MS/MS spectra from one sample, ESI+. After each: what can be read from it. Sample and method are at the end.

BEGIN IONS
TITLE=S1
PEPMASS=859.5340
184.0733 26 C9H12O4+•
207.9960 8
283.0165 23
313.2734 22 C19H37O3+
599.5045 100 C39H67O4+
600.5071 43
601.5192 12 C39H69O4+
602.5200 15
603.5310 22 C39H71O4+
859.5310 13 C45H80O13P+ (precursor)
END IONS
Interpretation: Likely formula C45H79O13P ([M+H]+, ion C45H80O13P+). Retention time: 570 s.

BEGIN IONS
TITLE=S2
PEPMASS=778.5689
125.0004 4
146.9827 5 C4H4O4P+
184.0727 100 C5H15NO4P+
361.2749 6
385.2766 6
387.2849 5
597.4827 3
638.5566 4
721.4826 5
776.5527 6
END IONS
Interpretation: Tentative composition C45H81NO7P+. Retention time: 616 s.

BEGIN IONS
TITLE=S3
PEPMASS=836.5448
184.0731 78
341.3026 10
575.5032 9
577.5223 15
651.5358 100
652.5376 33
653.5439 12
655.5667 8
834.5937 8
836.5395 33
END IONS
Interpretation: Ion formula C46H79NO10P+; adduct and structure open. Retention time: 578 s.

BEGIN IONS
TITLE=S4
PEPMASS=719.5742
124.9982 3
184.0729 100 C5H15NO4P+
185.0758 8
538.5198 3
556.5319 9
557.5322 3
577.5213 8
719.5676 23 C39H80N2O7P+ (precursor)
END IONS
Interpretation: Likely formula C39H79N2O7P ([M+H]+, ion C39H80N2O7P+). Retention time: 609 s.

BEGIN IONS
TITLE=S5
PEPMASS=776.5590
146.9801 14
184.0740 100 C12H10NO+
361.2657 9
385.2750 26 C28H35N+•
392.2903 13 C20H43NO4P+
393.2998 6 C24H41O4+
597.4914 8
721.4709 8
774.5695 13
776.5558 23 C45H79NO7P+ (precursor)
END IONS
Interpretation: Tentative composition C45H79NO7P+. Retention time: 579 s.

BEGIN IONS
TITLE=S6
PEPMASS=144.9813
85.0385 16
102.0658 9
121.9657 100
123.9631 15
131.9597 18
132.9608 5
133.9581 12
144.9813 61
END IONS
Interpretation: Likely inorganic or metal-containing ion. Retention time: 624 s.

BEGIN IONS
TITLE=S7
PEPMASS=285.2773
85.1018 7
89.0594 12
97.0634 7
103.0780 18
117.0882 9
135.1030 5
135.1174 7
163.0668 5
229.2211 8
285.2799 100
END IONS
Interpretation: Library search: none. Formula: undetermined. Small ions: 89.0594 C4H9O2+, 85.1018 C6H13+. Commonly read as 89.0594 (polyethylene glycol unit), though other structures fit. Retention time: 538 s.

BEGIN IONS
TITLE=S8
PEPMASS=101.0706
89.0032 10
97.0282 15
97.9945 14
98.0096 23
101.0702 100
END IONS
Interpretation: Tentative composition C4H9N2O+. This scan alone may not settle the call. Retention time: 545 s.

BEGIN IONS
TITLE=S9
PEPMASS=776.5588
124.9980 8
146.9813 15
184.0736 100 C5H15NO4P+
385.2701 19
389.3061 8
392.2902 8 C20H43NO4P+
597.4929 11
721.4708 7
774.5648 8
776.5655 21
END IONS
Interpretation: Tentative composition C45H79NO7P+. Retention time: 565 s.

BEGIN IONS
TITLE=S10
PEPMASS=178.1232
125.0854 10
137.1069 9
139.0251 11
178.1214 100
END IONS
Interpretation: Tentative composition C11H16NO+. This scan alone may not settle the call. Retention time: 588 s.

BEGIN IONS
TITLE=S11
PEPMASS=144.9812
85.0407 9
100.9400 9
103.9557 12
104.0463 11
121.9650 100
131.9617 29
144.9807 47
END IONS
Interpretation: Likely inorganic or metal-containing ion. This scan alone may not settle the call. Retention time: 627 s.

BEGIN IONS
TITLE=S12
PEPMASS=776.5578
146.9802 8
184.0734 100 C5H15NO4P+
385.2734 9 C25H37O3+
591.5354 5
597.4938 8
637.5584 10
721.4837 8
731.5016 6 C43H72O7P+ (C2H7N lost)
774.5381 9
776.5646 17 C45H79NO7P+ (precursor)
END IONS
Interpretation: Tentative composition C45H79NO7P+. This scan alone may not settle the call. Retention time: 594 s.

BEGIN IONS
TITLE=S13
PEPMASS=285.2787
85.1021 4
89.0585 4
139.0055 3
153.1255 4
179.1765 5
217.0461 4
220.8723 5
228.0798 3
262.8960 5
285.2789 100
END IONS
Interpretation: Tentative composition C18H37O2+. Retention time: 540 s.

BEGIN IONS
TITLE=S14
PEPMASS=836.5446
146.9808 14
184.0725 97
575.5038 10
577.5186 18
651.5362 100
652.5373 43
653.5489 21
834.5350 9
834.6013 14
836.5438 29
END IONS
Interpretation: Ion formula C46H79NO10P+; adduct and structure open. Retention time: 609 s.

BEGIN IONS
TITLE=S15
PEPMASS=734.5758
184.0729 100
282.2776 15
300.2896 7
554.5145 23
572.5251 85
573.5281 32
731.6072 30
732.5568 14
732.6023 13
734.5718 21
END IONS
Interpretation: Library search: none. Formula: undetermined. Mass differences fit C6H10O5 to 572.5251, C6H12O6 to 554.5145. Retention time: 585 s.

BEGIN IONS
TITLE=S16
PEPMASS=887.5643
184.0726 13 C9H12O4+•
283.0190 17 C8H12O9P+
341.3078 14
625.5150 13
626.5224 12 C41H70O4+•
627.5352 100 C41H71O4+
628.5419 44 C41H72O4+•
629.5418 20
630.5519 16 C41H74O4+•
885.5422 10
END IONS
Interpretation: Tentative composition C47H84O13P+. This scan alone may not settle the call. Retention time: 588 s.

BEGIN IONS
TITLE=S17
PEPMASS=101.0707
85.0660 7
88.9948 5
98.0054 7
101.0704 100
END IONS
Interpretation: Tentative composition C4H9N2O+. Retention time: 542 s.

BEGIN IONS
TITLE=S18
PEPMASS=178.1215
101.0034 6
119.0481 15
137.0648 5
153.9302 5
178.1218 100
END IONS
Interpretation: Tentative composition C11H16NO+. This scan alone may not settle the call. Retention time: 591 s.

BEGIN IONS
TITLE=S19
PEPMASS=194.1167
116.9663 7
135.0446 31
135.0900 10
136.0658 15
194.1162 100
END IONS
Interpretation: Tentative composition C11H16NO2+. Retention time: 559 s.

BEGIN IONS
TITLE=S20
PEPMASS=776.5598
125.0036 8
146.9808 16
184.0728 100 C5H15NO4P+
361.2726 10 C23H37O3+
385.2716 37
386.2717 8
597.4843 10
635.5411 11 C43H71O3+
774.5758 12
776.5561 31 C45H79NO7P+ (precursor)
END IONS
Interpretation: Tentative composition C45H79NO7P+. Retention time: 581 s.

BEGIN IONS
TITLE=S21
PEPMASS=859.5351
184.0745 25
207.9991 17
283.0146 18 C15H8O4P+
313.2703 31
597.4804 10
599.5029 100 C39H67O4+
600.5076 37
601.5222 30
603.5286 21 C39H71O4+
859.5338 19 C45H80O13P+ (precursor)
END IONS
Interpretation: Likely formula C45H79O13P ([M+H]+, ion C45H80O13P+). Retention time: 567 s.

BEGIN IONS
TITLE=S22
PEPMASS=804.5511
146.9814 42
184.0731 91 C5H15NO4P+
621.4839 22
622.4869 11
623.5054 24 C44H65NO+•
625.5128 13
745.4761 23 C43H70O8P+ (C3H9N lost)
747.4952 17 C43H72O8P+ (C3H7N lost)
749.5032 12
804.5524 100 C46H79NO8P+ (precursor)
END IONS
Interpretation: Likely the lipid PC 38:7 (C46H78NO8P, [M+H]+). This scan alone may not settle the call. Retention time: 540 s.

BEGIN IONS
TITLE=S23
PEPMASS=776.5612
146.9813 22
184.0733 100 C5H15NO4P+
385.2683 13 C18H42O6P+
635.5436 7
637.5587 15
638.5568 9
721.4678 9
774.5346 16
774.6133 9
776.5599 19 C45H79NO7P+ (precursor)
END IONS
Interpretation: Tentative composition C45H79NO7P+. This scan alone may not settle the call. Retention time: 597 s.

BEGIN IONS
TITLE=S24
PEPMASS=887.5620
119.0857 10 C9H11+
184.0733 21 C9H12O4+•
283.0166 29
339.2879 11 C21H39O3+
341.3031 41 C21H41O3+
625.5181 44
626.5236 24 C41H70O4+•
627.5352 100 C41H71O4+
628.5355 45
629.5452 19 C41H73O4+
END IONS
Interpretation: A weak lead: PI 38:4, C47H83O13P, [M+H]+. Retention time: 625 s.

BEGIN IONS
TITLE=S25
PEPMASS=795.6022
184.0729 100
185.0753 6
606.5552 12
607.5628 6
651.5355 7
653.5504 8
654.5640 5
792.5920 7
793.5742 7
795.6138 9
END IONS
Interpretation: Tentative composition C46H85NO7P+. The selected precursor is its M+1 isotope peak. Retention time: 623 s.

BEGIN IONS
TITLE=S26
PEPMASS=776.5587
146.9828 9 C4H4O4P+
184.0723 100 C5H15NO4P+
385.2737 16 C25H37O3+
637.5550 10 C43H73O3+
721.4854 8
773.5153 6
773.5968 7
774.5384 14
774.6056 9
776.5605 27 C45H79NO7P+ (precursor)
END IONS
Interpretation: Tentative composition C45H79NO7P+. This scan alone may not settle the call. Retention time: 595 s.

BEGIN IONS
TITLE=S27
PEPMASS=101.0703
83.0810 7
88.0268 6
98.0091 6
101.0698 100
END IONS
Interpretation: Tentative composition C4H9N2O+. Retention time: 577 s.

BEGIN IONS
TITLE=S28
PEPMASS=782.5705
124.9987 4
146.9811 4
184.0726 100 C5H15NO4P+
185.0762 4
721.4745 2
780.5479 8
782.5714 19 C44H81NO8P+ (precursor)
END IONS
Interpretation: Tentative composition C44H81NO8P+. Class: Glycerophospholipids. Retention time: 543 s.

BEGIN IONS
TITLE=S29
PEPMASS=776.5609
146.9815 7
184.0724 100 C5H15NO4P+
361.2726 8 C23H37O3+
385.2702 7
597.4847 11
631.5636 7 C41H75O4+
637.5613 11
774.5326 9
774.6013 10
776.5618 12 C45H79NO7P+ (precursor)
END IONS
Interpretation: Tentative composition C45H79NO7P+. This scan alone may not settle the call. Retention time: 593 s.

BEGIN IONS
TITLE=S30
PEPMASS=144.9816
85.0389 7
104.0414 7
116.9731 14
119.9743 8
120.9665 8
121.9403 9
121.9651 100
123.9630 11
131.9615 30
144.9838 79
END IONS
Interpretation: Tentative composition C5H2N2NaS+. Much of the strong signal is not assigned to this ion. Retention time: 628 s.

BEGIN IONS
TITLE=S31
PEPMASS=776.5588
146.9797 19
184.0722 100 C5H15NO4P+
185.0788 11
385.2809 30
389.2993 12
392.2938 13 C27H38NO+
597.4841 11
637.5549 22 C43H73O3+
774.5521 12
776.5638 28 C45H79NO7P+ (precursor)
END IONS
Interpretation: Tentative composition C45H79NO7P+. This scan alone may not settle the call. Retention time: 587 s.

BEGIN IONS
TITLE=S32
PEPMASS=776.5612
146.9796 13
184.0736 100 C5H15NO4P+
385.2752 19 C28H35N+•
386.2799 10 C21H41NO3P+
389.3036 10 C25H41O3+
392.2951 8 C27H38NO+
637.5518 14 C43H73O3+
721.4789 14
774.5505 10
776.5621 13 C45H79NO7P+ (precursor)
END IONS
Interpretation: Tentative composition C45H79NO7P+. Retention time: 582 s.

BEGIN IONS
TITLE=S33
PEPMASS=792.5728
184.0724 100 C5H15NO4P+
185.0764 7
605.5502 44 C39H73O4+
606.5527 17
607.5565 4
651.5345 6
652.5377 5
788.6163 13
789.6170 14
790.5573 12
END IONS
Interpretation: Tentative composition C42H83NO10P+. This spectrum alone may not be enough to confirm it. Retention time: 566 s.

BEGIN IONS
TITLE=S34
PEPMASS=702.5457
184.0730 100 C5H15NO4P+
266.2862 10
279.2737 18
339.2861 61 C21H39O3+
340.2947 11
364.2636 18 C25H34NO+
462.3018 11
561.5285 25
699.4537 10
702.5440 57 C39H77NO7P+ (precursor)
END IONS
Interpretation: Ion formula C39H77NO7P+; adduct and structure open. This scan alone may not settle the call. Retention time: 612 s.

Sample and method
Sample origin: Mus musculus
Mass spectrometer: Bruker impact HD (Q-TOF)
Preparation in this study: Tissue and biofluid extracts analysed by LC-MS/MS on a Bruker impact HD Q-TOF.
This injection: time: embryonic day 17.5
Title: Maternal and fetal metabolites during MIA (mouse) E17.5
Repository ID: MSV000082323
